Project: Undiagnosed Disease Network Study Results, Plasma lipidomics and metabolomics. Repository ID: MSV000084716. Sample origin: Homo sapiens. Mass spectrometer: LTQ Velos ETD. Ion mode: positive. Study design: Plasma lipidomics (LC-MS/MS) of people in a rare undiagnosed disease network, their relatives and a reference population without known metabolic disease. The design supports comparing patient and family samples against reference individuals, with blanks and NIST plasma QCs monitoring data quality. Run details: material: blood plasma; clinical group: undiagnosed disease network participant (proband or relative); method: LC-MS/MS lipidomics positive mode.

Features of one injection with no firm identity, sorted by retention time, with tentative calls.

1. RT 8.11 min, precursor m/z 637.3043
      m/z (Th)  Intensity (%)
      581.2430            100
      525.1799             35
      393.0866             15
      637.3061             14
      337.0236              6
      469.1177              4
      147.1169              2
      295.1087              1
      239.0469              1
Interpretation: Best ion formula, uncertain: C33H51O8P2+. Another ion of the same compound would help confirm this. (p = 0.69).
Assigned peaks: m/z 637.3061 C33H51O8P2+ precursor | m/z 581.2430 C29H43O8P2+ (C4H8 lost) | m/z 525.1799 C25H35O8P2+ | m/z 393.0866 C15H23O8P2+ | m/z 337.0236 C11H15O8P2+

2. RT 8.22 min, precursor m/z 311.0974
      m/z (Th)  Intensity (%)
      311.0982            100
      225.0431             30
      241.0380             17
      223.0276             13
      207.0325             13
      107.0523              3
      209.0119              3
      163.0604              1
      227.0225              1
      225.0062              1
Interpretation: Reads as siloxane background ion. (p = 0.95)

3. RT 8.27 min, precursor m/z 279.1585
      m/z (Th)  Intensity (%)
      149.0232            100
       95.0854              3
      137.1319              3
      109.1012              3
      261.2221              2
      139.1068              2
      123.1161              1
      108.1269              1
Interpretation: [M+H]+ of C16H22O4; a weak lead is Dibutyl phthalate, CCCCOC(=O)c1ccccc1C(=O)OCCCC or something close to it. Likely class: Benzene and substituted derivatives. (p = 0.52).
Assigned peaks: m/z 149.0232 C8H5O3+
Structure candidates for C16H22O4 [M+H]+, most likely first: Dibutyl phthalate, CCCCOC(=O)c1ccccc1C(=O)OCCCC 0.52 | Diisobutyl phthalate, CC(C)COC(=O)c1ccccc1C(=O)OCC(C)C 0.07 | MEHP, CCCCC(CC)COC(=O)c1ccccc1C(=O)O 0.05 | none of these 0.36

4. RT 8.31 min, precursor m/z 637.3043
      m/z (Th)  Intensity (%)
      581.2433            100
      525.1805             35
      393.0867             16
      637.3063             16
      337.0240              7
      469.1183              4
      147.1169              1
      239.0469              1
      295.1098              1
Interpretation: Precursor loses C4H8 to 581.2433. Formula candidates: C29H49O15+, score 0.83. Top candidate: [M+H]+ of C29H48O15. Under C29H49O15+: fragments: 581.2433 C25H41O15+, 525.1805 C21H33O15+, 469.1183 C17H25O15+, 393.0867 C11H21O15+, 337.0240 C7H13O15+. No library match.

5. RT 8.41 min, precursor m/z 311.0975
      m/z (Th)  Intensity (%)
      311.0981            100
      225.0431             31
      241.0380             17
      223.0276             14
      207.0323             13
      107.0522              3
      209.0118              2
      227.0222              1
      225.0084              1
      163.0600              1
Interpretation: Reads as siloxane background ion. (p = 0.95)

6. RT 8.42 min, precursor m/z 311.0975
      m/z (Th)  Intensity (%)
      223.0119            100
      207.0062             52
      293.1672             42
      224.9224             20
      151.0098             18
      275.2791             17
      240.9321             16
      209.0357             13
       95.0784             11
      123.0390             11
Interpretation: Reads as siloxane background ion. This scan alone may not settle the call. (p = 0.93)

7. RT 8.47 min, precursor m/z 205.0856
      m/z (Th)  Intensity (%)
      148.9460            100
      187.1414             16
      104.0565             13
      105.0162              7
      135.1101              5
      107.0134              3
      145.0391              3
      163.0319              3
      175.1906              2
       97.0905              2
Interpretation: Best ion formula, uncertain: C12H13O3+. This scan alone may not settle the call. Some main peaks are unassigned, so the spectrum may be mixed.

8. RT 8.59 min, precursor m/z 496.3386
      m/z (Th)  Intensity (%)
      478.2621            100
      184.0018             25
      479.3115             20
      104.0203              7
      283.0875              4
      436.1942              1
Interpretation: Best ion formula, uncertain: C24H51NO7P+. This scan alone may not settle the call. Some main peaks are unassigned, so the spectrum may be mixed.
